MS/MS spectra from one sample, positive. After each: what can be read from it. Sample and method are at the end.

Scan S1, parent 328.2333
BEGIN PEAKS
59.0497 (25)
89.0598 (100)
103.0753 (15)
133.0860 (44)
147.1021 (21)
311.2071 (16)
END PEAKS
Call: Tentatively COCCOCCOCCOCCOCCOCCOC (C14H30O7, [M+NH4]+). Class: Organooxygen compounds. Confidence 0.60. Retention time: 2.6 min.
Annotated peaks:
59.0497 = C3H7O+
89.0598 = C4H9O2+
103.0753 = C5H11O2+
133.0860 = C6H13O3+
147.1021 = C7H15O3+
311.2071 = C14H31O7+ (loss of NH3)
Chance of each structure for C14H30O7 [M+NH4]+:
COCCOCCOCCOCCOCCOCCOC, p=60%
other, p=40%

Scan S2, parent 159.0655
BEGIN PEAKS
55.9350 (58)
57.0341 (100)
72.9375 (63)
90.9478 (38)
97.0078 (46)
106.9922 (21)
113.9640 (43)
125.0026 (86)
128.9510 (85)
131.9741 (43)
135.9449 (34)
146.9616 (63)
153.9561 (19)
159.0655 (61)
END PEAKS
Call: Best ion formula, uncertain: C7H11O4+. This scan alone may not settle the call. Much of the strong signal is not assigned to this ion. Retention time: 2.7 min.

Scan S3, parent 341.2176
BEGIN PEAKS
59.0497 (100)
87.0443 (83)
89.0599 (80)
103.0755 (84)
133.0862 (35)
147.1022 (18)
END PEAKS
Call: Tentatively COCCOCCOCCOCCOCCOCCOCCO (C15H32O8, [M+H]+). Class: Organooxygen compounds. Confidence 0.64. Retention time: 2.7 min.
Annotated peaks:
59.0497 = C3H7O+
87.0443 = C4H7O2+
89.0599 = C4H9O2+
103.0755 = C5H11O2+
133.0862 = C6H13O3+
147.1022 = C7H15O3+
Chance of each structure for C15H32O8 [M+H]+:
COCCOCCOCCOCCOCCOCCOCCO, p=64%
other, p=36%

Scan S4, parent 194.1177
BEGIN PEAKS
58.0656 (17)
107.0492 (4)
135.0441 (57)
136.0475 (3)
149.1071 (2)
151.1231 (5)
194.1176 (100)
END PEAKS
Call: Tentatively (4-carboxyphenyl)methyl-trimethylazanium, C[N+](C)(C)Cc1ccc(C(=O)O)cc1 (C11H16NO2, [M]+). Confidence 0.56. Retention time: 2.7 min.
Annotated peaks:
58.0656 = C3H8N+
107.0492 = C7H7O+ (loss of C4H9NO)
135.0441 = C8H7O2+ (loss of C3H9N)
194.1176 = C11H16NO2+ precursor
Chance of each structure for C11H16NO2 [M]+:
(4-carboxyphenyl)methyl-trimethylazanium, C[N+](C)(C)Cc1ccc(C(=O)O)cc1, p=56%
(3-carboxyphenyl)methyl-trimethylazanium, C[N+](C)(C)Cc1cccc(C(=O)O)c1, p=6%
other, p=38%

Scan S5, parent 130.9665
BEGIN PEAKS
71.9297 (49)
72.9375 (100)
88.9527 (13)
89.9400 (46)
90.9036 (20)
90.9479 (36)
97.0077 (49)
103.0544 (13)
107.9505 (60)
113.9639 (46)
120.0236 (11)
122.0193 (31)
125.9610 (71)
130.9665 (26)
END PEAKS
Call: Probably not a sample metabolite as such: iron adduct ion, FeC2H5NO2+. Confidence 0.97. Retention time: 2.7 min.

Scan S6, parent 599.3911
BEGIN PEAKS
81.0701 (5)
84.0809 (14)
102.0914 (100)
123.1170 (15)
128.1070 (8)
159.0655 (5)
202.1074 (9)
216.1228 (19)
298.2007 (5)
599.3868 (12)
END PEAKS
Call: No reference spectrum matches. Tentative formulas, best first: C31H55N2O9+, score 0.50. If C31H55N2O9+: peaks explained: 298.2007 C16H28NO4+, 216.1228 C10H18NO4+, 202.1074 C9H16NO4+, 159.0655 C7H11O4+, 128.1070 C7H14NO+, 123.1170 C9H15+, 102.0914 C5H12NO+, 84.0809 C5H10N+, 81.0701 C6H9+. Retention time: 2.7 min.

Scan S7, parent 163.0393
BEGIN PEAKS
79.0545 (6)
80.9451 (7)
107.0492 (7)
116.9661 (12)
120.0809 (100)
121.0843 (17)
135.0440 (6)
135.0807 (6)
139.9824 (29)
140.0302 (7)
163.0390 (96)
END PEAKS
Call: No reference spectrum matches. No confident formula. By mass alone: 107.0492 C7H7O+. Retention time: 2.7 min.

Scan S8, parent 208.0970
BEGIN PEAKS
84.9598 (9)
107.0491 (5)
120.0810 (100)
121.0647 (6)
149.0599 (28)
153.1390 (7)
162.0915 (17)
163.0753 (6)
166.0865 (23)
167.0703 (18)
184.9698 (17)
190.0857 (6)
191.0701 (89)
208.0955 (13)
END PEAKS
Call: Tentatively N-acetylphenylalanine, CC(=O)NC(Cc1ccccc1)C(=O)O (C11H13NO3, [M+H]+). Class: Carboxylic acids and derivatives. Confidence 0.66. Retention time: 2.7 min.
Annotated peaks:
107.0491 = C7H7O+
120.0810 = C8H10N+ (loss of C3H4O3)
121.0647 = C8H9O+ (loss of C3H5NO2)
149.0599 = C9H9O2+ (loss of C2H5NO)
162.0915 = C10H12NO+ (loss of CH2O2)
163.0753 = C10H11O2+ (loss of CH3NO)
166.0865 = C9H12NO2+ (loss of C2H2O)
167.0703 = C9H11O3+ (loss of C2H3N)
190.0857 = C11H12NO2+ (loss of H2O)
191.0701 = C11H11O3+ (loss of NH3)
208.0955 = C11H14NO3+ precursor
Chance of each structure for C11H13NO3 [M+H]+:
N-acetylphenylalanine, CC(=O)NC(Cc1ccccc1)C(=O)O, p=66%
other, p=34%

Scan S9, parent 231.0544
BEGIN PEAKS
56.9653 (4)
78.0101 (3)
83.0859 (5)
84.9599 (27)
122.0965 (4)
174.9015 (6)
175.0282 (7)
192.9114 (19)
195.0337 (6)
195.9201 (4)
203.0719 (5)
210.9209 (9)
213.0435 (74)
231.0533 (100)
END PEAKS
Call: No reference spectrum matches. No confident formula. Precursor loses H2O to 213.0435. By mass alone: 122.0965 C8H12N+, 83.0859 C6H11+. Retention time: 2.7 min.

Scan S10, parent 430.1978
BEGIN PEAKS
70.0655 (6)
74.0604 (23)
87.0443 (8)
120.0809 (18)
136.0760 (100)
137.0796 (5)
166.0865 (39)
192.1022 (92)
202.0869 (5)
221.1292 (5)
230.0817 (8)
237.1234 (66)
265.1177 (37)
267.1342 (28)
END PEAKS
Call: [M+H]+ of C22H27N3O6; probably Tyr-Thr-Phe, CC(O)C(NC(=O)C(N)Cc1ccc(O)cc1)C(=O)NC(Cc1ccccc1)C(=O)O or a near isomer. Class: Carboxylic acids and derivatives. Confidence 0.76. Retention time: 2.7 min.
Annotated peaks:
70.0655 = C4H8N+
74.0604 = C3H8NO+
87.0443 = C4H7O2+
120.0809 = C8H10N+
136.0760 = C8H10NO+
166.0865 = C9H12NO2+
192.1022 = C11H14NO2+
202.0869 = C12H12NO2+
221.1292 = C12H17N2O2+
230.0817 = C13H12NO3+
237.1234 = C12H17N2O3+
265.1177 = C13H17N2O4+
267.1342 = C13H19N2O4+
Chance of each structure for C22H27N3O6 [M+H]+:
Tyr-Thr-Phe, CC(O)C(NC(=O)C(N)Cc1ccc(O)cc1)C(=O)NC(Cc1ccccc1)C(=O)O, p=76%
other, p=24%

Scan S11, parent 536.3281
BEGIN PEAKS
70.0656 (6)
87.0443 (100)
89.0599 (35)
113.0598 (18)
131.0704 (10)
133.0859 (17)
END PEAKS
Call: Likely formula C22H46O13 ([M+NH4]+, ion C22H50NO13+). Class: Organooxygen compounds. Confidence 0.84. Retention time: 2.7 min.
Annotated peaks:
87.0443 = C4H7O2+
89.0599 = C4H9O2+
113.0598 = C6H9O2+
131.0704 = C6H11O3+
133.0859 = C6H13O3+

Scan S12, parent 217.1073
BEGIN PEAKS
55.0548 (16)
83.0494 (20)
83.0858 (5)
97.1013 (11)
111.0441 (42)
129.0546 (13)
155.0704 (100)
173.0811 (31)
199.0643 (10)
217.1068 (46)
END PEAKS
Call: Likely formula C10H16O5 ([M+H]+, ion C10H17O5+). Confidence 0.86. Retention time: 2.7 min.
Annotated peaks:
55.0548 = C4H7+
83.0494 = C5H7O+
83.0858 = C6H11+
97.1013 = C7H13+
111.0441 = C6H7O2+
129.0546 = C6H9O3+ (loss of C4H8O2)
155.0704 = C8H11O3+ (loss of C2H6O2)
173.0811 = C8H13O4+ (loss of C2H4O)
217.1068 = C10H17O5+ precursor
Chance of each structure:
Lactone G (AA-DEG), O=C1CCCCC(=O)OCCOCCO1 as [M+H]+, p=30%
bis(2-hydroxyethyl) hexanedioate, O=C(CCCCC(=O)OCCO)OCCO as [M+H-H2O]+, p=14%
other, p=56%

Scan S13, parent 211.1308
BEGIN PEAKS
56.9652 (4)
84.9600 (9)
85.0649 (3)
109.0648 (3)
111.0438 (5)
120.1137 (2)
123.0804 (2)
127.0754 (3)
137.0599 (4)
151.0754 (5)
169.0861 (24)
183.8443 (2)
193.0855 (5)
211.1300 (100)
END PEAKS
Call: Composition C10H20NaO3+; not identified further. This ion alone may not settle the call. Retention time: 2.7 min.

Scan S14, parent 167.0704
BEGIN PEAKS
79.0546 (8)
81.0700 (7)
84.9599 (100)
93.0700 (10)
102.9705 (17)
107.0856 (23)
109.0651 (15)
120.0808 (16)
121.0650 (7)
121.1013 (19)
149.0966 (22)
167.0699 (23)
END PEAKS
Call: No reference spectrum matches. No confident formula. By mass alone: 121.0650 C8H9O+, 109.0651 C7H9O+, 107.0856 C8H11+, 93.0700 C7H9+, 81.0700 C6H9+, 79.0546 C6H7+. Retention time: 2.8 min.

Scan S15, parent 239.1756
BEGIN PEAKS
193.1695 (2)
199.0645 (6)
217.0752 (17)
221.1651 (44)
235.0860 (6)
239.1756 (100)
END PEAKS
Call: Likely formula C13H22N2O2 ([M+H]+, ion C13H23N2O2+). Confidence 0.76. Retention time: 2.8 min.
Annotated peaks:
193.1695 = C12H21N2+ (loss of CH2O2)
221.1651 = C13H21N2O+ (loss of H2O)
239.1756 = C13H23N2O2+ precursor
Chance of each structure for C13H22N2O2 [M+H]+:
10-(1H-imidazol-5-yl)decanoic acid, O=C(O)CCCCCCCCCc1cnc[nH]1, p=24%
9-(1-methylimidazol-2-yl)nonanoic acid, Cn1ccnc1CCCCCCCCC(=O)O, p=3%
other, p=73%

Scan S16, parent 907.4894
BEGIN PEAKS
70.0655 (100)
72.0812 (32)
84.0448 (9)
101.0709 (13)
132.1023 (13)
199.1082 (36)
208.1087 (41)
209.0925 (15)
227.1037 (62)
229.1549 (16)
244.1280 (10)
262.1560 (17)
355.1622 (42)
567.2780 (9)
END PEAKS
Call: Likely formula C41H66N10O13 ([M+H]+, ion C41H67N10O13+). Confidence 0.81. Retention time: 2.8 min.
Annotated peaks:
70.0655 = C4H8N+
72.0812 = C4H10N+
84.0448 = C4H6NO+
101.0709 = C4H9N2O+
132.1023 = C6H14NO2+
199.1082 = C9H15N2O3+
208.1087 = C10H14N3O2+
209.0925 = C10H13N2O3+
229.1549 = C11H21N2O3+
244.1280 = C8H16N6O3+•
262.1560 = C14H20N3O2+

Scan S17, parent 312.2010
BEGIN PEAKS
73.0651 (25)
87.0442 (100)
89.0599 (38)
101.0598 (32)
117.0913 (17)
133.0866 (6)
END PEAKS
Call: Best ion formula, uncertain: C13H30NO7+. Confidence 0.66. Retention time: 2.8 min.
Annotated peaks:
73.0651 = C4H9O+
87.0442 = C4H7O2+
89.0599 = C4H9O2+
101.0598 = C5H9O2+
117.0913 = C6H13O2+
133.0866 = C6H13O3+
Chance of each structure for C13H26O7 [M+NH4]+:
COCCOCCOCCOCCOCCC(=O)OC, p=7%
COCCOCCOCCOCCOCCOC(C)=O, p=7%
other, p=86%

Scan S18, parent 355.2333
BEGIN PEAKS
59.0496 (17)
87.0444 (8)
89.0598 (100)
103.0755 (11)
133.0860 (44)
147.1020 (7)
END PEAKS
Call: Tentatively COCCOCCOCCOCCOCCOCCOCCCO or a related isomer (C16H34O8, [M+H]+). Class: Organooxygen compounds. Confidence 0.51. Retention time: 2.8 min.
Annotated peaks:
59.0496 = C3H7O+
87.0444 = C4H7O2+
89.0598 = C4H9O2+
103.0755 = C5H11O2+
133.0860 = C6H13O3+
147.1020 = C7H15O3+
Chance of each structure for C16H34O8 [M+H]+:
COCCOCCOCCOCCOCCOCCOCCOC, p=23%
COCCOCCOCCOCCOCCOCCOCCCO, p=5%
other, p=72%

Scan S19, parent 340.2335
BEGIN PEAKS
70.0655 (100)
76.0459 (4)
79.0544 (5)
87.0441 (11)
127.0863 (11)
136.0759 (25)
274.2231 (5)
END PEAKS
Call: Composition C15H34NO7+; not identified further. This scan alone may not settle the call. Confidence 0.95. Retention time: 2.8 min.
Annotated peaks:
79.0544 = C6H7+
87.0441 = C4H7O2+

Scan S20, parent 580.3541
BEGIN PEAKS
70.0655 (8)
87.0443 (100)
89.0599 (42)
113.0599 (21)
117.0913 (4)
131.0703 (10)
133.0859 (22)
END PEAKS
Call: Best ion formula, uncertain: C24H54NO14+. Class: Organooxygen compounds. Confidence 0.66. Retention time: 2.9 min.
Annotated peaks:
87.0443 = C4H7O2+
89.0599 = C4H9O2+
113.0599 = C6H9O2+
117.0913 = C6H13O2+
131.0703 = C6H11O3+
133.0859 = C6H13O3+
Chance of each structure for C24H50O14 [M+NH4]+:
OCCOCCOCCOCCOCCOCCOCCOCCOCCOCCOCCOCCOO, p=20%
OCCOCCOCCOCCOCCOCCOOCCOCCOCCOCCOCCOCCO, p=4%
other, p=76%

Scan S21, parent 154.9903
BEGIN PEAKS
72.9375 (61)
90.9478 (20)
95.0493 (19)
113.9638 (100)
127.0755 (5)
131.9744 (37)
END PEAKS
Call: Likely inorganic or metal-containing ion. Confidence 0.80. Retention time: 2.9 min.

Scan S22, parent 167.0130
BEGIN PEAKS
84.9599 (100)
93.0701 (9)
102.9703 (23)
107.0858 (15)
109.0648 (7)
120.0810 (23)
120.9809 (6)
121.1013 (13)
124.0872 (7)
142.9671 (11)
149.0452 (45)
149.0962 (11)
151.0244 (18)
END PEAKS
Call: Probably not a sample metabolite as such: calcium adduct ion, CaC5H7N2O2+. Confidence 0.59. Retention time: 2.9 min.

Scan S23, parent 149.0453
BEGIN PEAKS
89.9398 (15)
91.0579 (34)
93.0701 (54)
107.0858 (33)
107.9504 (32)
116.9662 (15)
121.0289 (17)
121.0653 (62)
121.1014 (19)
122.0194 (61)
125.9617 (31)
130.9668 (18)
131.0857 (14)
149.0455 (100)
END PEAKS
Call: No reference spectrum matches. No confident formula. Retention time: 2.9 min.

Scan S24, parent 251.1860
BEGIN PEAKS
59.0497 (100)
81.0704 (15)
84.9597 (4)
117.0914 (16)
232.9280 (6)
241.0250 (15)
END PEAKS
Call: Tentatively Tetrapropylene glycol, CC(O)COC(C)COC(C)COC(C)CO (C12H26O5, [M+H]+). Class: Organooxygen compounds. Confidence 0.61. Retention time: 2.9 min.
Annotated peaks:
59.0497 = C3H7O+
81.0704 = C6H9+
117.0914 = C6H13O2+
Chance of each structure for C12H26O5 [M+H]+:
Tetrapropylene glycol, CC(O)COC(C)COC(C)COC(C)CO, p=61%
CC(O)COC(C)COCC(C)OCC(C)O, p=5%
other, p=34%

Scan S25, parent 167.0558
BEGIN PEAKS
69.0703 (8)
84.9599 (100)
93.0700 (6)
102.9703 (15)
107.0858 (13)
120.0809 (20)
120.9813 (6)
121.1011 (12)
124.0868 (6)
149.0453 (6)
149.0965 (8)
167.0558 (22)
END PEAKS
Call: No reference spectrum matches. No confident formula. Retention time: 2.9 min.

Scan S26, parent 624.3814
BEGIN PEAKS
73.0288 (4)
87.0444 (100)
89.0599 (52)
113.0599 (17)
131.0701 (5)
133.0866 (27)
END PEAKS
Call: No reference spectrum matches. No confident formula. By mass alone: 133.0866 C6H13O3+, 131.0701 C6H11O3+, 113.0599 C6H9O2+, 89.0599 C4H9O2+, 87.0444 C4H7O2+. Often a marker: 133.0866 (polyethylene glycol unit), 89.0599 (polyethylene glycol unit); isomers are possible. Retention time: 2.9 min.

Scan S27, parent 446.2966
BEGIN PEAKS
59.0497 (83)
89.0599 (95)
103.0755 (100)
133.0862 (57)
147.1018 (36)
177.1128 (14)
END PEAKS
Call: Likely nonaethylene glycol monomethyl ether, COCCOCCOCCOCCOCCOCCOCCOCCOCCO (C19H40O10, [M+NH4]+). Class: Organooxygen compounds. Confidence 0.74. Retention time: 2.9 min.
Annotated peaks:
59.0497 = C3H7O+
89.0599 = C4H9O2+
103.0755 = C5H11O2+
133.0862 = C6H13O3+
147.1018 = C7H15O3+
177.1128 = C8H17O4+
Chance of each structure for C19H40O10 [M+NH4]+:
nonaethylene glycol monomethyl ether, COCCOCCOCCOCCOCCOCCOCCOCCOCCO, p=74%
other, p=26%

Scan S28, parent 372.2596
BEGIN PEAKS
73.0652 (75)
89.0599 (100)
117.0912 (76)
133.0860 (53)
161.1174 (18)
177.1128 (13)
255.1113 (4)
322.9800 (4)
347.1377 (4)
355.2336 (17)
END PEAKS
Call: Likely CCOCCOCCOCCOCCOCCOCCOCCO (C16H34O8, [M+NH4]+). Class: Organooxygen compounds. Confidence 0.72. Retention time: 3.0 min.
Annotated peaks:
73.0652 = C4H9O+
89.0599 = C4H9O2+
117.0912 = C6H13O2+
133.0860 = C6H13O3+
161.1174 = C8H17O3+
177.1128 = C8H17O4+
355.2336 = C16H35O8+ (loss of NH3)
Chance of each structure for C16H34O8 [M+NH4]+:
CCOCCOCCOCCOCCOCCOCCOCCO, p=72%
other, p=28%

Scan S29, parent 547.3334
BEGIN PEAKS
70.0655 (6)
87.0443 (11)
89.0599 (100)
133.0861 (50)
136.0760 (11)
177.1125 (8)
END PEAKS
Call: Likely dodecaethylene glycol, OCCOCCOCCOCCOCCOCCOCCOCCOCCOCCOCCOCCO (C24H50O13, [M+H]+). Class: Organooxygen compounds. Confidence 0.83. Retention time: 3.0 min.
Annotated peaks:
87.0443 = C4H7O2+
89.0599 = C4H9O2+
133.0861 = C6H13O3+
177.1125 = C8H17O4+
Chance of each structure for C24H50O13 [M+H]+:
dodecaethylene glycol, OCCOCCOCCOCCOCCOCCOCCOCCOCCOCCOCCOCCO, p=83%
other, p=17%

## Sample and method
Sample origin: Homo sapiens
Instrument: Q Exactive
Material: saliva
Extract: 80% methanol
Time: waking
Data set: SEED - Saliva Dataset
Repository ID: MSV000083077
